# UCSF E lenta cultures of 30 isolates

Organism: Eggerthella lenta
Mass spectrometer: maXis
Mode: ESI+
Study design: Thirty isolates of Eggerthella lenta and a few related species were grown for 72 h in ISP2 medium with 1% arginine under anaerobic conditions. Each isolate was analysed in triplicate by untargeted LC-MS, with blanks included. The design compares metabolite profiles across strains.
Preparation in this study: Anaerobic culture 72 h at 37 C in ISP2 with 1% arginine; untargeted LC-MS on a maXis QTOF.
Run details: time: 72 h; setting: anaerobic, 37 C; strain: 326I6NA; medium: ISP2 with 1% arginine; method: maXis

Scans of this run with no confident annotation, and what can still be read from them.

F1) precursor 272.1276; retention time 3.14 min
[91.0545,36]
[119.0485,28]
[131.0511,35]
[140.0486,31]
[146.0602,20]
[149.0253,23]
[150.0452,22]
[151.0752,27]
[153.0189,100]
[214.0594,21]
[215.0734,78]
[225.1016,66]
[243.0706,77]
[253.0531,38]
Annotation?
Best ion formula, uncertain: C14H19NNaO3+. This ion alone may not settle the call.

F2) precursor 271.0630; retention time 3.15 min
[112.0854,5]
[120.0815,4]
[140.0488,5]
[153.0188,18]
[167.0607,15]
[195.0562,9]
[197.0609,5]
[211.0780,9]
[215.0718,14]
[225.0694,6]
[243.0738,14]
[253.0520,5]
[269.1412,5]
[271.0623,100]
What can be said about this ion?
Mass differences fit H2O to 253.0520. No confident formula. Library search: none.

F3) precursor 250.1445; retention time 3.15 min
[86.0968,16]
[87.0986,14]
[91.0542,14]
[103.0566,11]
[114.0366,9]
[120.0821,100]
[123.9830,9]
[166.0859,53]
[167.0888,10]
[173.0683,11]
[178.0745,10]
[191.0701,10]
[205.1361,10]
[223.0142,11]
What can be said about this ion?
Composition C14H20NO3+; not identified further.

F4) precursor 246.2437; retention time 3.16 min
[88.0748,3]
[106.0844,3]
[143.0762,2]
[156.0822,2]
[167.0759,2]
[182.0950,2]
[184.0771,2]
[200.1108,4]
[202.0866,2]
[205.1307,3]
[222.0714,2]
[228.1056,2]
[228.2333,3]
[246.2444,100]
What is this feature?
Mass differences fit H2O to 228.2333. No confident formula. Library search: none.

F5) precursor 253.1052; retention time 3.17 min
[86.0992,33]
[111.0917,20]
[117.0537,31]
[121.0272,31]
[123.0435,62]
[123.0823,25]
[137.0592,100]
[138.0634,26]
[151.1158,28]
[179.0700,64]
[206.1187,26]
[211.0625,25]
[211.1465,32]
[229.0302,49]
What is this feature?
Best ion formula, uncertain: C11H18NaO5+. The call may need more than this one scan.

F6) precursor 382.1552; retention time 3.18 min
[86.0973,4]
[134.0459,28]
[137.0980,5]
[165.0255,10]
[167.0260,7]
[182.0507,100] (C6H8N5S+)
[183.0526,10]
[184.0482,5]
[192.0852,4]
[194.0488,23]
[250.1133,76] (C11H16N5S+ from *n1cnc2c(NCC=C(C)C)nc(SC)nc21)
[251.1154,15]
[280.1626,4]
[382.1568,67] (precursor)
Best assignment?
[M+H]+ of C16H23N5O4S, probably CSc1nc(NCC=C(C)C)c2ncn(C3OC(CO)C(O)C3O)c2n1. Likely class: Purine nucleosides.
Possible structures for C16H23N5O4S [M+H]+ (probability): CSc1nc(NCC=C(C)C)c2ncn(C3OC(CO)C(O)C3O)c2n1 (0.74); something else (0.26)

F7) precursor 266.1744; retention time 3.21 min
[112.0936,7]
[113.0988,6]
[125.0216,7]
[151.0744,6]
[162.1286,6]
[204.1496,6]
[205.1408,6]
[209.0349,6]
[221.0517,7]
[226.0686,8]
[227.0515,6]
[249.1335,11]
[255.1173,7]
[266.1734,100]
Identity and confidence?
Best ion formula, uncertain: C13H25NNaO3+. This ion alone may not settle the call.

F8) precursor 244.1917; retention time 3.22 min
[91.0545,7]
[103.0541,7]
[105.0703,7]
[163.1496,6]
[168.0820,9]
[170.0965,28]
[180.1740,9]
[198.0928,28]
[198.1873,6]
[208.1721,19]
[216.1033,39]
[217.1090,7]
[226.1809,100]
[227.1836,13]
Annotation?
Likely formula C13H25NO3 ([M+H]+, ion C13H26NO3+).

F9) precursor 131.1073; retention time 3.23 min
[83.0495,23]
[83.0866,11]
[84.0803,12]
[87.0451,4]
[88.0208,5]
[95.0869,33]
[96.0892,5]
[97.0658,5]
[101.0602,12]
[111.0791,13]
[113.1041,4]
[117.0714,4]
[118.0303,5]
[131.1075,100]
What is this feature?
Mass differences fit 2 H2O to 95.0869. Fragments with one fitting formula: 101.0602 C5H9O2+, 87.0451 C4H7O2+, 83.0866 C6H11+. No confident formula. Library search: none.

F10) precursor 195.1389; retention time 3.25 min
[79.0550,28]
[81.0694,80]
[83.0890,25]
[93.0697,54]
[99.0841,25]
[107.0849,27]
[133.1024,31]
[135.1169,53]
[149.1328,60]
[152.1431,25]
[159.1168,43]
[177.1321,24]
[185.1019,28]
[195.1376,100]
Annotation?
Composition C12H19O2+; not identified further. This scan alone may not settle the call.

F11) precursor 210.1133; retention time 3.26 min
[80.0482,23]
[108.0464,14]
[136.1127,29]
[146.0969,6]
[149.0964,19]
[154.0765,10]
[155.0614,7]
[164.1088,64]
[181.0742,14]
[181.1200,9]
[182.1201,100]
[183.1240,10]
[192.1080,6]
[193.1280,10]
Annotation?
Composition C11H16NO3+; not identified further.

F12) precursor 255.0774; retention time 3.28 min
[142.0545,4]
[154.0663,8] (C11H8N+)
[167.0691,4]
[180.0668,4]
[181.0767,70] (C12H9N2+ (C2H2O3 lost))
[182.0790,11]
[209.0724,47] (C13H9N2O+ (CH2O2 lost))
[210.0755,7]
[211.1255,5]
[227.0816,44] (C13H11N2O2+ (CO lost))
[237.0687,41]
[238.0683,14]
[253.1557,3]
[255.0777,100] (precursor)
Best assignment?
Likely formula C14H10N2O3 ([M+H]+, ion C14H11N2O3+). This scan alone may not settle the call.

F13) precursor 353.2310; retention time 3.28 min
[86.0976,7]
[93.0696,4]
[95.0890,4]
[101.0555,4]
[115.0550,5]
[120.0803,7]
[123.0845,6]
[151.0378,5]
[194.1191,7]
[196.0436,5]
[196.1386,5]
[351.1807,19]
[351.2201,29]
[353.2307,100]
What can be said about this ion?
Fragments with one fitting formula: 120.0803 C8H10N+, 115.0550 C9H7+, 93.0696 C7H9+, 86.0976 C5H12N+. Commonly read as 120.0803 (phenylalanine immonium), 86.0976 (leucine or isoleucine immonium), though other structures fit. No confident formula. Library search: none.

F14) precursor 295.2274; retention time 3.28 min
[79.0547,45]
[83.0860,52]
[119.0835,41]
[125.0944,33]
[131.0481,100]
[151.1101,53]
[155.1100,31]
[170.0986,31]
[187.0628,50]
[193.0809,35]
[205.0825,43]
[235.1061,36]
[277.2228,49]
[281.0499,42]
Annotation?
Fragments with one fitting formula: 83.0860 C6H11+, 79.0547 C6H7+. No confident formula. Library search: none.

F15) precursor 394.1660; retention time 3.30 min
[91.0548,22] (C7H7+)
[103.0391,22] (C4H7O3+)
[107.0492,17] (C7H7O+)
[154.0679,16]
[156.0795,27]
[167.0711,19] (C9H11O3+)
[168.0821,22] (C12H10N+)
[180.0801,23] (C13H10N+)
[292.1332,23] (C19H18NO2+)
[304.1337,62] (C20H18NO2+ (C3H6O3 lost))
[316.1338,69] (C21H18NO2+ (C2H6O3 lost))
[334.1436,65] (C21H20NO3+ (C2H4O2 lost))
[358.1423,25] (C23H20NO3+ (2 H2O lost))
[394.1644,100] (precursor)
Annotation?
Best ion formula, uncertain: C23H24NO5+.

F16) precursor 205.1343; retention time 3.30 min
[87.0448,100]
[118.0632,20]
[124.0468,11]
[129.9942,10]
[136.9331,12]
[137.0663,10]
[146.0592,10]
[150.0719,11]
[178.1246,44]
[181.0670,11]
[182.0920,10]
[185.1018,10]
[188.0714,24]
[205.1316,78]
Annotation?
No confident formula. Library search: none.

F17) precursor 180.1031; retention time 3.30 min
[93.0568,8]
[120.0807,100] (C8H10N+ (C2H4O2 lost))
[121.0836,12]
[123.0859,3]
[129.0241,3]
[135.0952,3]
[135.1269,3]
[149.0937,3]
[151.1336,3]
[153.1376,6]
[162.0893,2]
[180.1020,25] (precursor)
Best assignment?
Likely formula C10H13NO2 ([M+H]+, ion C10H14NO2+).
Possible structures for C10H13NO2 [M+H]+ (probability): Methyl l-phenylalaninate, COC(=O)C(N)Cc1ccccc1 (0.19); something else (0.81)

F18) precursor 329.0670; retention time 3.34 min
[120.9940,11]
[141.0703,15] (C11H9+)
[142.0753,11]
[152.0673,16]
[155.0517,10]
[169.0659,21] (C12H9O+)
[197.0621,13]
[239.0318,11]
[240.0404,16]
[255.0710,10]
[283.0621,100] (C16H11O5+ (CH2O2 lost))
[296.0316,28]
[311.0566,56] (C17H11O6+ (H2O lost))
[312.0558,15]
What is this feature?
Likely formula C17H12O7 ([M+H]+, ion C17H13O7+).
Possible structures for C17H12O7 [M+H]+ (probability): Boeravinone O, COc1cc(O)c2c(=O)c3c(oc2c1)C(O)Oc1c(O)cccc1-3 (0.13); COc1cc(O)c2c(c1)C(=O)c1cc(C)c(C(=O)O)c(O)c1C2=O (0.04); something else (0.83)

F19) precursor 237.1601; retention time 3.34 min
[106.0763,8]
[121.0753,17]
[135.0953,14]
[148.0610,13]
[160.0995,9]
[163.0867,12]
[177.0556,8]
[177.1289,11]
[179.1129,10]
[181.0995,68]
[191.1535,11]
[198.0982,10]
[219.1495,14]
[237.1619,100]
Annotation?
Best ion formula, uncertain: C13H21N2O2+.

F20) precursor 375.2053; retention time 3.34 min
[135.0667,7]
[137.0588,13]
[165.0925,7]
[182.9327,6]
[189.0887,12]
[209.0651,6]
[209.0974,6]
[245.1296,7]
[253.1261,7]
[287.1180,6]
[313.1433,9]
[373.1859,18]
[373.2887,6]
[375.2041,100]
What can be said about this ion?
Best ion formula, uncertain: C22H28N2NaO2+. This ion alone may not settle the call.

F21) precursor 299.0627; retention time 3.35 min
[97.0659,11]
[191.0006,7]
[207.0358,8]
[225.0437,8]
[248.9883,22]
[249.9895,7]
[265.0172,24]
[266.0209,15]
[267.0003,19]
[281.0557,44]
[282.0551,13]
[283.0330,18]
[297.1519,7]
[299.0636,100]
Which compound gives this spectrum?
Fragments with one fitting formula: 97.0659 C6H9O+. No confident formula. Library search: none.

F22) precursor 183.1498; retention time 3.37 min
[85.0645,8] (C5H9O+ (C5H10N2 lost))
[97.9612,11]
[100.0770,7]
[123.0818,15]
[124.0859,12]
[125.0965,8] (C8H13O+ (C2H6N2 lost))
[132.0299,7]
[141.9589,8]
[156.1396,100] (C9H18NO+ (HCN lost))
[159.9691,6]
[160.0249,6]
[163.0267,6]
[169.9599,7]
[183.1512,34] (precursor)
What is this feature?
Likely formula C10H18N2O ([M+H]+, ion C10H19N2O+). This scan alone may not settle the call.

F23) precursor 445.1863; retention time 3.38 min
[83.0487,10] (C5H7O+)
[108.0889,7]
[111.0806,7] (C7H11O+)
[119.0854,100] (C9H11+)
[120.0870,16]
[129.0591,8]
[133.0628,7]
[135.0786,17]
[147.0660,24] (C6H11O4+)
[149.0584,12]
[151.0762,6] (C9H11O2+)
[156.0853,7]
[339.1828,6]
[443.2186,9]
Annotation?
Best ion formula, uncertain: C24H29O8+.

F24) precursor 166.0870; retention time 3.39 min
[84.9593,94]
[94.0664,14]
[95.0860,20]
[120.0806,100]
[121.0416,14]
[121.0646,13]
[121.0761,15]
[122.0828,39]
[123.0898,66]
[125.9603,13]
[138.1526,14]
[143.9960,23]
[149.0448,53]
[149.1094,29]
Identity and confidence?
Composition C9H12NO2+; not identified further.

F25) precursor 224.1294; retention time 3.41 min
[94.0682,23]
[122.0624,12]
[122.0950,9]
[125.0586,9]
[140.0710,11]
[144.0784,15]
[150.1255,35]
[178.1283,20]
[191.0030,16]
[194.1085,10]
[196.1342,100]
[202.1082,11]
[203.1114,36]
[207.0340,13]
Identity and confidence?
Best ion formula, uncertain: C12H18NO3+.

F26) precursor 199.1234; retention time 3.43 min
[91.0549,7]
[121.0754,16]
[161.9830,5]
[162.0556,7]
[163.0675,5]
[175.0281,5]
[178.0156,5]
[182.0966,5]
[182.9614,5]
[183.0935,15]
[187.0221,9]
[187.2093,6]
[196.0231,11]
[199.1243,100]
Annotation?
Likely formula C13H14N2 ([M+H]+, ion C13H15N2+).

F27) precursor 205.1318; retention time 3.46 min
[82.0658,31] (C5H8N+)
[96.0804,16] (C6H10N+)
[111.1178,75] (C8H15+ (C2H3N2NaO lost))
[128.0558,11]
[130.0235,9]
[138.1279,100] (C9H16N+ (CH2NNaO lost))
[139.1361,9]
[165.1407,62]
[166.1372,10]
[178.1213,11] (C9H17NNaO+ (HCN lost))
[183.1493,34]
[184.1115,10]
[188.0744,12]
[205.1322,34] (precursor)
Identity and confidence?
Likely formula C10H18N2O ([M+Na]+, ion C10H18N2NaO+). This ion alone may not settle the call.

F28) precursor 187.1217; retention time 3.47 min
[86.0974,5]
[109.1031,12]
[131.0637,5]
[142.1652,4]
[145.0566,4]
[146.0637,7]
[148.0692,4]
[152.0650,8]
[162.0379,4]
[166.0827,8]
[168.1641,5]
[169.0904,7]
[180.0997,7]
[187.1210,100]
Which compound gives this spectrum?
Best ion formula, uncertain: C10H16N2Na+. This ion alone may not settle the call.

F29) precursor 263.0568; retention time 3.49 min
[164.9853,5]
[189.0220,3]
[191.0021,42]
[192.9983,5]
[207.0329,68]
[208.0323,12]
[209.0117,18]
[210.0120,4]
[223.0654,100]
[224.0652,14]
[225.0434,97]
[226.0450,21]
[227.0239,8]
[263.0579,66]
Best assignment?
Reads as siloxane background ion.
